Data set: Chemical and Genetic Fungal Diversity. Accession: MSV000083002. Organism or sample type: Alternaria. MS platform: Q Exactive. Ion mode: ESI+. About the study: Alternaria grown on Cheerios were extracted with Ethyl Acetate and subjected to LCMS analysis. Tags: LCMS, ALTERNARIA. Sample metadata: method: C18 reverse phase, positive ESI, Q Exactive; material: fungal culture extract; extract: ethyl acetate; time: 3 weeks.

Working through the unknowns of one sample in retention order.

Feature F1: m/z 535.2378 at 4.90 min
69.0334 100.0 [C4H5O+]; 87.0439 14.5 [C4H7O2+]; 105.0545 2.9; 155.0699 35.0 [C8H11O3+]; 173.0805 8.8 [C8H13O4+]; 191.0910 3.0; 241.1066 3.5; 259.1171 5.9 [C12H19O6+]; 277.1276 2.2; 406.1639 3.7
Call: C24H39O13+; most likely C24H38O13 as [M+H]+. No structure assigned.
Chance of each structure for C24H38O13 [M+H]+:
57% CC(O)CC(=O)OC(C)CC(=O)OC(C)CC(=O)OC(C)CC(=O)OC(C)CC(=O)OC(C)CC(=O)O
43% not listed

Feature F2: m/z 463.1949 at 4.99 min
55.0181 34.5 [C3H3O+]; 55.0545 23.4 [C4H7+]; 69.0698 22.3 [C5H9+]; 83.0490 27.6 [C5H7O+]; 111.0803 94.6 [C7H11O+]; 257.0811 43.3 [C15H13O4+]; 297.1476 65.7 [C19H21O3+ (loss of C5H10O6)]; 299.0910 49.5 [C17H15O5+ (loss of C7H16O4)]; 301.1059 28.0 [C17H17O5+ (loss of C7H14O4)]; 303.1950 38.2 [C19H27O3+ (loss of C5H4O6)]
317.1011 35.1 [C17H17O6+ (loss of C7H14O3)]; 323.1644 59.0 [C21H23O3+ (loss of C3H8O6)]; 324.1700 32.6 [C21H24O3+•]; 325.1429 25.4 [C20H21O4+ (loss of C4H10O5)]; 325.1801 41.9 [C21H25O3+ (loss of C3H6O6)]; 341.1750 26.4 [C21H25O4+ (loss of C3H6O5)]; 367.1535 33.6 [C22H23O5+ (loss of C2H8O4)]; 383.1863 23.7 [C23H27O5+ (loss of CH4O4)]; 385.1648 26.4 [C22H25O6+ (loss of C2H6O3)]; 399.1796 100.0 [C23H27O6+ (loss of CH2O2 + H2O)]
445.1900 25.3; 445.2935 71.1
Call: C24H31O9+; most likely C24H30O9 as [M+H]+. No structure assigned.
Chance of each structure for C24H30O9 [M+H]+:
19% Retrocalamin, COC(=O)CC(O)C1(C)CC(=O)C(O)C2(C)C1CCC1(C)C(c3ccoc3)OC(=O)C3OC312
81% not listed

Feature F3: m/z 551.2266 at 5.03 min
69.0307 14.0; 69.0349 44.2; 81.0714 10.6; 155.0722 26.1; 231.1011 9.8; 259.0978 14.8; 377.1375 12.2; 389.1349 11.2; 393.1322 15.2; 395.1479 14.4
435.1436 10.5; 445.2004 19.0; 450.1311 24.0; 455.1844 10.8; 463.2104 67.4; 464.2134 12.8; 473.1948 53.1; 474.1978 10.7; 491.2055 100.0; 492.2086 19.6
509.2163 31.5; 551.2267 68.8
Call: Precursor loses C2H2O to 509.2163, C2H4O2 to 491.2055. No formula scored well. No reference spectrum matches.

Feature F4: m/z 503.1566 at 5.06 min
236.0469 3.2 [C12H11ClNO2+]; 254.1170 4.0 [C16H16NO2+]; 262.0990 5.6 [C15H17ClNO+]; 264.0780 5.5 [C14H15ClNO2+]; 265.0857 6.7 [C17H13O3+]; 272.1276 22.2 [C16H18NO3+]; 290.0934 13.2 [C16H17ClNO2+]; 308.1039 3.1 [C16H19ClNO3+ (loss of C9H9NO4)]; 384.2166 5.7; 425.1699 4.3 [C23H25N2O6+ (loss of C2H3ClO)]
443.1357 46.9 [C23H24ClN2O5+ (loss of C2H4O2)]; 443.2232 4.2; 444.1404 6.8; 457.1498 3.7 [C24H26ClN2O5+ (loss of CH2O2)]; 460.1433 10.2; 460.2315 3.8; 461.1461 5.3 [C23H26ClN2O6+ (loss of C2H2O)]; 467.1804 29.2 [C25H27N2O7+ (loss of HCl)]; 468.1833 6.0; 474.2478 7.3
485.1451 9.6 [C25H26ClN2O6+ (loss of H2O)]; 503.1572 100.0 [C25H28ClN2O7+ precursor]
Call: Tentative composition C25H28ClN2O7+.

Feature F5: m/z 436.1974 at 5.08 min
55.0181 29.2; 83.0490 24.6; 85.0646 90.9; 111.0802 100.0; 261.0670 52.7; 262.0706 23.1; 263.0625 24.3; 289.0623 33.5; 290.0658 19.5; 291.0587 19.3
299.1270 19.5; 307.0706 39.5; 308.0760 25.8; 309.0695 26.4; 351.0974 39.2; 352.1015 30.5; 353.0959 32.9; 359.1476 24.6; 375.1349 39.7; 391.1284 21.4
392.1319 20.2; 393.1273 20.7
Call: Fragments with one fitting formula: 111.0802 C7H11O+, 85.0646 C5H9O+, 83.0490 C5H7O+, 55.0181 C3H3O+. No formula scored well. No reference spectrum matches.

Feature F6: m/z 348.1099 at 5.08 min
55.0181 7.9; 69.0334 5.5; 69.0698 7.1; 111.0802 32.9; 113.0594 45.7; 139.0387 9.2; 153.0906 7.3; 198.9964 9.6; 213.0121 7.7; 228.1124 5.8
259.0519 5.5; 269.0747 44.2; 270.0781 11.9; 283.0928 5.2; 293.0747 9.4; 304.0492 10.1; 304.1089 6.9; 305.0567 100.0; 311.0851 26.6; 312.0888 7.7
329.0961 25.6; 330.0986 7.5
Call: Fragments with one fitting formula: 139.0387 C7H7O3+, 113.0594 C6H9O2+, 111.0802 C7H11O+, 69.0698 C5H9+, 69.0334 C4H5O+, 55.0181 C3H3O+. No formula scored well. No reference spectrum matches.

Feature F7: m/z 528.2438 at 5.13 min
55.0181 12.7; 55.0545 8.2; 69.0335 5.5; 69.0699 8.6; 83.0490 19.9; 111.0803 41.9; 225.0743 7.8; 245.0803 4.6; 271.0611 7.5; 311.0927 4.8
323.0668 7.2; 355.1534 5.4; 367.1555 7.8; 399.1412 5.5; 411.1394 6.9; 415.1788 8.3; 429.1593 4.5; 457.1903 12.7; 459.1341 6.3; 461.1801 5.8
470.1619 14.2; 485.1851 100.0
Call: Fragments with one fitting formula: 111.0803 C7H11O+, 83.0490 C5H7O+, 69.0699 C5H9+, 69.0335 C4H5O+, 55.0545 C4H7+, 55.0181 C3H3O+. No formula scored well. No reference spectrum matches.

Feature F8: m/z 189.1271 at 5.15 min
79.0541 11.1 [C6H7+ (loss of C7H10O)]; 81.0697 20.3 [C6H9+ (loss of C7H8O)]; 91.0540 23.6 [C7H7+ (loss of C6H10O)]; 93.0697 19.6 [C7H9+ (loss of C6H8O)]; 95.0489 17.8 [C6H7O+ (loss of C7H10)]; 95.0853 11.2 [C7H11+ (loss of C6H6O)]; 105.0697 37.9 [C8H9+ (loss of C5H8O)]; 107.0853 10.8 [C8H11+ (loss of C5H6O)]; 117.0696 17.5 [C9H9+ (loss of C4H8O)]; 119.0853 26.9 [C9H11+ (loss of C4H6O)]
129.0696 31.0 [C10H9+ (loss of C3H8O)]; 131.0853 21.4 [C10H11+ (loss of C3H6O)]; 133.0645 11.0 [C9H9O+ (loss of C4H8)]; 133.1009 19.4 [C10H13+ (loss of C3H4O)]; 143.0853 34.9 [C11H11+ (loss of C2H6O)]; 145.1008 21.8 [C11H13+ (loss of C2H4O)]; 147.0802 13.2 [C10H11O+ (loss of C3H6)]; 149.0230 60.6; 159.1164 12.5 [C12H15+ (loss of CH2O)]; 161.1321 21.7 [C12H17+ (loss of CO)]
171.1164 40.3 [C13H15+ (loss of H2O)]; 189.1269 100.0 [C13H17O+ precursor]
Call: The ion is C13H17O+.
